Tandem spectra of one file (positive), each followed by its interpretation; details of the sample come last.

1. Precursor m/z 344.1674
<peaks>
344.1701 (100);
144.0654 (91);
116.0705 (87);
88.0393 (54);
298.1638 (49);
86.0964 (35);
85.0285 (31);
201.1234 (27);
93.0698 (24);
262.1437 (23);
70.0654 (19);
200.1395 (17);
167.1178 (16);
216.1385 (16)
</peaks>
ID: Main product ions: 298.1638 C15H24NO5+, 144.0654 C6H10NO3+, 116.0705 C5H10NO2+, 88.0393 C3H6NO2+, 86.0964 C5H12N+, 85.0285 C4H5O2+. C16H26NO7+; most likely C16H25NO7 as [M+H]+. No structure assigned. Retention time: 107 s.

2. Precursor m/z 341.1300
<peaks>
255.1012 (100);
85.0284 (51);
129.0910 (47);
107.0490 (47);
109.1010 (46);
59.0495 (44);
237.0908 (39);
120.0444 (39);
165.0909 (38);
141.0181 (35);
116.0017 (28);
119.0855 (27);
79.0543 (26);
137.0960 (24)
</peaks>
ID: Small ions: 129.0910 C7H13O2+, 109.1010 C8H13+, 107.0490 C7H7O+, 85.0284 C4H5O2+, 59.0495 C3H7O+. Retention time: 109 s.

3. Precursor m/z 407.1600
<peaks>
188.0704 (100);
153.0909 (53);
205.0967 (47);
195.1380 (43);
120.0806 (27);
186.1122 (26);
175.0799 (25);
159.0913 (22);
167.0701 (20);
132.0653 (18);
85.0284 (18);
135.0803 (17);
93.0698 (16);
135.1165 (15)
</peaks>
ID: Formula candidates: C23H23N2O5+ (score 0.71, explains 91%). Top candidate: [M+H]+ of C23H22N2O5. Assuming C23H23N2O5+: fragments: 205.0967 C11H13N2O2+, 188.0704 C11H10NO2+, 186.1122 C9H16NO3+, 159.0913 C10H11N2+, 153.0909 C9H13O2+, 120.0806 C8H10N+. Retention time: 109 s.

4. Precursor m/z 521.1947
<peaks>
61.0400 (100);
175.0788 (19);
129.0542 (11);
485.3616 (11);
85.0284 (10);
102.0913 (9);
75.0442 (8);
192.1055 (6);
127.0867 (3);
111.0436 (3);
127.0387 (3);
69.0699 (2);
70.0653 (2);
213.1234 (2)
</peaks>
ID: Small ions: 102.0913 C5H12NO+, 85.0284 C4H5O2+, 75.0442 C3H7O2+. Formula candidates: C25H33N2O8S+ (score 0.25, explains 91%). Retention time: 109 s.

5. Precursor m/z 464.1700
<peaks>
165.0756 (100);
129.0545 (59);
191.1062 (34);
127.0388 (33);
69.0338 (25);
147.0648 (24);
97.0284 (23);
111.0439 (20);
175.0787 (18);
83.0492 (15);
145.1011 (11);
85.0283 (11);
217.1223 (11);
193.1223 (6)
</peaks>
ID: Small ions: 129.0545 C6H9O3+, 127.0388 C6H7O3+, 111.0439 C6H7O2+, 97.0284 C5H5O2+, 69.0338 C4H5O+. Formula candidates: C18H30N3O9S+ (score 0.16, explains 97%); C21H31NNaO7S+ (score 0.08, explains 94%). Retention time: 110 s.

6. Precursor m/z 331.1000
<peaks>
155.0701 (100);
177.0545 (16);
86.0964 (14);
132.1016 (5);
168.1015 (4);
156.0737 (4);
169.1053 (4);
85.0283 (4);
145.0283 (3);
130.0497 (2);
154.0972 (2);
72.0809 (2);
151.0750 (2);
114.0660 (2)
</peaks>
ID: Small ions: 155.0701 C8H11O3+, 86.0964 C5H12N+. Retention time: 112 s.

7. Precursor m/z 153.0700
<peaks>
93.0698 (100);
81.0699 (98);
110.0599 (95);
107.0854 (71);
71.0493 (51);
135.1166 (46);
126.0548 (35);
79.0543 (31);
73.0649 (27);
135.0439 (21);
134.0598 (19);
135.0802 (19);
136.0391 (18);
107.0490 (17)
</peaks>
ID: Small ions: 73.0649 C4H9O+. Retention time: 112 s.

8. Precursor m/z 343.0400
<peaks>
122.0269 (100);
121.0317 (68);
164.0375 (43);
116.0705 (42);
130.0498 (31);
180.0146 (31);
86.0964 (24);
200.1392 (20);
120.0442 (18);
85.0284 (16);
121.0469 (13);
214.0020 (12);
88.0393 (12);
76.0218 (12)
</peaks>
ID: Small ions: 130.0498 C5H8NO3+, 116.0705 C5H10NO2+, 88.0393 C3H6NO2+, 86.0964 C5H12N+, 85.0284 C4H5O2+. Commonly read as 86.0964 (leucine or isoleucine immonium), though other structures fit. Retention time: 116 s.

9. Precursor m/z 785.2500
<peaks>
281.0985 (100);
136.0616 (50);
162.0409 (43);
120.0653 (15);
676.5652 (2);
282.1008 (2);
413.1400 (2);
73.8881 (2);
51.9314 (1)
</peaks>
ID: Small ions: 162.0409 C6H4N5O+, 136.0616 C5H6N5+, 120.0653 C4H10NO3+. Commonly read as 136.0616 (protonated adenine), though other structures fit. Retention time: 119 s.

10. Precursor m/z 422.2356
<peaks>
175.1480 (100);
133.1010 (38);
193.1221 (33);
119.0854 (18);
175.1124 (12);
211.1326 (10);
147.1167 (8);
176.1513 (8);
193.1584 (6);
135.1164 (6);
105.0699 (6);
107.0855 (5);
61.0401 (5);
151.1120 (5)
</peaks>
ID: Fragments: 175.1480 C13H19+, 133.1010 C10H13+. C19H36NO9+; most likely C19H32O9 as [M+NH4]+. No structure assigned. Retention time: 121 s.

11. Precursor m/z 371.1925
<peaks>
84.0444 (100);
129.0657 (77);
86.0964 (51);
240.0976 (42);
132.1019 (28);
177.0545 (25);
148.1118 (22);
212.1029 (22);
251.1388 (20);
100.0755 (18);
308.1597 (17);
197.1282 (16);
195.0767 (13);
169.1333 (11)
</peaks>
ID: Assigned ions: 240.0976 C10H14N3O4+, 129.0657 C5H9N2O2+, 86.0964 C5H12N+, 84.0444 C4H6NO+. C16H27N4O6+; most likely C16H26N4O6 as [M+H]+. No structure assigned. Retention time: 125 s.
Structure candidates for C16H26N4O6 [M+H]+, most likely first: CC(C)CC(NC(=O)C(CCC(N)=O)NC(=O)C1CCC(=O)N1)C(=O)O (in silico) (9%); CCC(C)C(NC(=O)C(CCC(N)=O)NC(=O)C1CCC(=O)N1)C(=O)O (in silico) (3%); not listed (88%)

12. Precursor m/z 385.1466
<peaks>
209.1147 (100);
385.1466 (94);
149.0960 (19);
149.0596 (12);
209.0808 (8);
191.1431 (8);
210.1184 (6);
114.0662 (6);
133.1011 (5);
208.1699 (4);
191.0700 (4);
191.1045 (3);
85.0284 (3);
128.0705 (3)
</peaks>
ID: Losses from the precursor: C6H8O6 to 209.1147. Assigned ions: 209.1147 C10H18NaO3+, 209.0808 C11H13O4+, 191.1431 C13H19O+, 149.0960 C10H13O+, 149.0596 C9H9O2+, 133.1011 C10H13+. C16H26NaO9+; most likely C16H26O9 as [M+Na]+. No structure assigned. Retention time: 131 s.

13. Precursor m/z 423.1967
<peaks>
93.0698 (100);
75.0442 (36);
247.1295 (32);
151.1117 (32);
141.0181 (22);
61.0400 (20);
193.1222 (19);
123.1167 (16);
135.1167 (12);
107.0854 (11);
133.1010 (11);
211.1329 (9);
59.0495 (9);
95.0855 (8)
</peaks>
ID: Formula candidates: C17H31N2O10+ (score 0.77, explains 100%). Top candidate: [M+H]+ of C17H30N2O10. Assuming C17H31N2O10+: fragments: 247.1295 C10H19N2O5+, 93.0698 C7H9+, 75.0442 C3H7O2+. Retention time: 134 s.

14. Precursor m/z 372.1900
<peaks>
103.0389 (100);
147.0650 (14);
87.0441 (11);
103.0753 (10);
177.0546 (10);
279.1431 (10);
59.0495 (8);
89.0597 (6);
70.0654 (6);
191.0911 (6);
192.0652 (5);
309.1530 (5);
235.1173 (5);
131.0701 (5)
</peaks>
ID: Small ions: 103.0753 C5H11O2+, 103.0389 C4H7O3+, 89.0597 C4H9O2+, 87.0441 C4H7O2+, 59.0495 C3H7O+. Retention time: 135 s.

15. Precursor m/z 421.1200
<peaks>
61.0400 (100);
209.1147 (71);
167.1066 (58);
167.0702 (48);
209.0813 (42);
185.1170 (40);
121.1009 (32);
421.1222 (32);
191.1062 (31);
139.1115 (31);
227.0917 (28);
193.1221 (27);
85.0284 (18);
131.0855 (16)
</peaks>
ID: Small ions: 131.0855 C10H11+, 121.1009 C9H13+, 85.0284 C4H5O2+. Formula candidates: C14H21N4O11+ (score 0.42, explains 96%). Retention time: 138 s.

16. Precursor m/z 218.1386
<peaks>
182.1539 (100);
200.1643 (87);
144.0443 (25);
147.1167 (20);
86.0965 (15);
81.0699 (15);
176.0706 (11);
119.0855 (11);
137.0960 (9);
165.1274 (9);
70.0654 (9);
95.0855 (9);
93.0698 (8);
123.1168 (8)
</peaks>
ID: Losses from the precursor: C5H8O4 to 86.0965. Fragment formulas: 137.0960 C9H13O+, 119.0855 C9H11+, 95.0855 C7H11+, 86.0965 C5H12N+, 81.0699 C6H9+, 70.0654 C4H8N+. Composition C10H20NO4+; not identified further. Some main peaks are unassigned, so the spectrum may be mixed. Retention time: 139 s.

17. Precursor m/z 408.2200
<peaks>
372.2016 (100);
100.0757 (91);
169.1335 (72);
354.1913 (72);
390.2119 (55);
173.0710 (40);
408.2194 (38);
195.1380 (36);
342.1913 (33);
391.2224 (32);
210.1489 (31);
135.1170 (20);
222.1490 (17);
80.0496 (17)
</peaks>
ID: Main product ions: 390.2119 C18H32NO8+, 372.2016 C18H30NO7+, 354.1913 C18H28NO6+, 342.1913 C17H28NO6+, 195.1380 C12H19O2+, 100.0757 C5H10NO+. C18H34NO9+; most likely C18H33NO9 as [M+H]+. No structure assigned. Retention time: 141 s.

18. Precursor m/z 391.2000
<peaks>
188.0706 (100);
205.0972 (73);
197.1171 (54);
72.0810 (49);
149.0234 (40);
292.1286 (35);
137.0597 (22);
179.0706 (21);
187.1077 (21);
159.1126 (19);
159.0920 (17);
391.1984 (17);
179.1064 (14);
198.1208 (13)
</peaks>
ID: Small ions: 159.1126 C7H15N2O2+, 159.0920 C10H11N2+, 72.0810 C4H10N+. Commonly read as 159.0920 (tryptophan immonium), though other structures fit. Formula candidates: C24H27N2O3+ (score 0.33, explains 82%); C16H31N4O5S+ (score 0.15, explains 87%). Retention time: 144 s.

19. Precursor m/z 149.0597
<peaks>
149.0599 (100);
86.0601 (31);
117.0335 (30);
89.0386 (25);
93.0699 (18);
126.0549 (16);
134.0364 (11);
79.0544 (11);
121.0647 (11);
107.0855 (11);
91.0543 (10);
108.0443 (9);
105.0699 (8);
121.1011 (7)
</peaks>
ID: Losses from the precursor: CO to 121.0647, CH4O to 117.0335, CO2 to 105.0699, C2H4O2 to 89.0386. Fragment formulas: 121.0647 C8H9O+, 117.0335 C8H5O+, 93.0699 C7H9+, 91.0543 C7H7+, 89.0386 C7H5+, 79.0544 C6H7+. Composition C9H9O2+; not identified further. Retention time: 145 s.

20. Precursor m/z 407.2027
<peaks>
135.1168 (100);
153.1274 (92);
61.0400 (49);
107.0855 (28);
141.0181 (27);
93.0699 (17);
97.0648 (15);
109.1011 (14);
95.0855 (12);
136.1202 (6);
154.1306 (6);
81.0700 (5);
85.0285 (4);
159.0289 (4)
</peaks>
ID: Small ions: 153.1274 C10H17O+, 135.1168 C10H15+, 107.0855 C8H11+, 97.0648 C6H9O+, 93.0699 C7H9+. Formula candidates: C17H31N2O9+ (score 0.30, explains 91%). Retention time: 148 s.

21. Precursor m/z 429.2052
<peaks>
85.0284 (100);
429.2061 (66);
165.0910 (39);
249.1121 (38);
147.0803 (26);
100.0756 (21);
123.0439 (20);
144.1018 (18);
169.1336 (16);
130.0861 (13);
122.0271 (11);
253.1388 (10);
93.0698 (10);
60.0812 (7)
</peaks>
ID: Formula candidates: C20H33N2O6S+ (score 0.61, explains 97%). Top candidate: [M+H]+ of C20H32N2O6S. Assuming C20H33N2O6S+: fragment formulas: 165.0910 C10H13O2+, 85.0284 C4H5O2+. Retention time: 151 s.

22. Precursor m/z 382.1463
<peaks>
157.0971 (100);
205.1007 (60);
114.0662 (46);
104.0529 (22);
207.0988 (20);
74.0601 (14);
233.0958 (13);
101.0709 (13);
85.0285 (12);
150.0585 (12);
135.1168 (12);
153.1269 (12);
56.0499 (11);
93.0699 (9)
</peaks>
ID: Fragment formulas: 205.1007 C8H17N2O2S+, 157.0971 C7H13N2O2+, 114.0662 C4H8N3O+. C14H28N3O5S2+; most likely C14H27N3O5S2 as [M+H]+. No structure assigned. Retention time: 153 s.
Structure candidates for C14H27N3O5S2 [M+H]+, most likely first: Thr-Met-Met, CSCCC(NC(=O)C(CCSC)NC(=O)C(N)C(C)O)C(=O)O (21%); Met-Thr-Met, CSCCC(N)C(=O)NC(C(=O)NC(CCSC)C(=O)O)C(C)O (14%); not listed (65%)

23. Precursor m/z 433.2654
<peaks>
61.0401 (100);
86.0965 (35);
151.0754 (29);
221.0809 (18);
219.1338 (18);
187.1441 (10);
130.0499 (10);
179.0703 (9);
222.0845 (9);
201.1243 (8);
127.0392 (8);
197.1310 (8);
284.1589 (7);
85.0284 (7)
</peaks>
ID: C19H37N4O7+; most likely C19H36N4O7 as [M+H]+. No structure assigned. This scan alone may not settle the call. Retention time: 154 s.

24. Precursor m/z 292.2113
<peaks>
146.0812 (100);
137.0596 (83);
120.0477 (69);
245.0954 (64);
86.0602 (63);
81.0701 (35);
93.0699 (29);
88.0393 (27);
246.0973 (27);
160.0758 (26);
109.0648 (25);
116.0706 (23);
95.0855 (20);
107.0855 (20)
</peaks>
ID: Small ions: 146.0812 C6H12NO3+, 93.0699 C7H9+, 88.0393 C3H6NO2+, 86.0602 C4H8NO+, 81.0701 C6H9+. Retention time: 158 s.

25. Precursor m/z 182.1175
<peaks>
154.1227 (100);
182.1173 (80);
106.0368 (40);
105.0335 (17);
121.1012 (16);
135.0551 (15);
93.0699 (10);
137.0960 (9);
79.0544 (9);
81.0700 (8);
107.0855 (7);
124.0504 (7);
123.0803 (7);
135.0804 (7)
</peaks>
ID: Losses from the precursor: CO to 154.1227. Peaks explained: 154.1227 C9H16NO+, 121.1012 C9H13+, 105.0335 C7H5O+. C10H16NO2+; most likely C10H15NO2 as [M+H]+. No structure assigned. Retention time: 158 s.
Structure candidates for C10H15NO2 [M+H]+, most likely first: ethypicone, CCC1(CC)C(=O)NC=C(C)C1=O (14%); not listed (86%)

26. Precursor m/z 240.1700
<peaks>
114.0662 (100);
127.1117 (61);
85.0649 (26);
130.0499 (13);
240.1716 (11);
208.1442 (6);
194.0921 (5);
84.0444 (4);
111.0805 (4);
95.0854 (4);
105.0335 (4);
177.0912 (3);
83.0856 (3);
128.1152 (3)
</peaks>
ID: Fragments: 127.1117 C8H15O+, 114.0662 C4H8N3O+. Ion formula probably C12H22N3O2+. Retention time: 158 s.

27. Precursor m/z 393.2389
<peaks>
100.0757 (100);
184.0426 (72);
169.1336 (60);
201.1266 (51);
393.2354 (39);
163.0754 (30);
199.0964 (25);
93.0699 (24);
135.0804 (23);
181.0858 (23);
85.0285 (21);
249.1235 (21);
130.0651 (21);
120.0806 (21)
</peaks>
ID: Ion formula probably C21H33N2O5+. Another ion of the same compound would help confirm this. Retention time: 166 s.

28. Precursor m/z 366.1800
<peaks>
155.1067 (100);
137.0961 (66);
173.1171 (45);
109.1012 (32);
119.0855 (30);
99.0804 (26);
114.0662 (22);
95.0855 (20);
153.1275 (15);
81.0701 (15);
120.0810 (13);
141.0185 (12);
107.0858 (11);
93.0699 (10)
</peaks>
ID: Small ions: 155.1067 C9H15O2+, 137.0961 C9H13O+, 119.0855 C9H11+, 109.1012 C8H13+, 99.0804 C6H11O+. Formula candidates: C21H24N3O3+ (score 0.21, explains 96%). Retention time: 166 s.

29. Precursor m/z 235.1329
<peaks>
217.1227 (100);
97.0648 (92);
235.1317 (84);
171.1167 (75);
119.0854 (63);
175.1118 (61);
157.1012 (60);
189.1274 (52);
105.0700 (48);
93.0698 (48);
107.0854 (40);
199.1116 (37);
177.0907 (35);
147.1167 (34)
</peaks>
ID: Losses from the precursor: H2O to 217.1227, CH2O2 to 189.1274, C2H4O2 to 175.1118, CH2O2 + H2O to 171.1167. Assigned ions: 217.1227 C14H17O2+, 171.1167 C13H15+, 97.0648 C6H9O+. C14H19O3+; most likely C14H18O3 as [M+H]+. No structure assigned. Retention time: 166 s.

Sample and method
Organism or sample type: Homo sapiens
MS platform: Q Exactive
Preparation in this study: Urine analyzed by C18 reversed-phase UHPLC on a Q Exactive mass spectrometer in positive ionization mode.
Sample metadata: clinical group: type 1 diabetes; method: C18 RP-UHPLC positive mode, Q Exactive; material: urine
Dataset: SEED Grants - - Urine
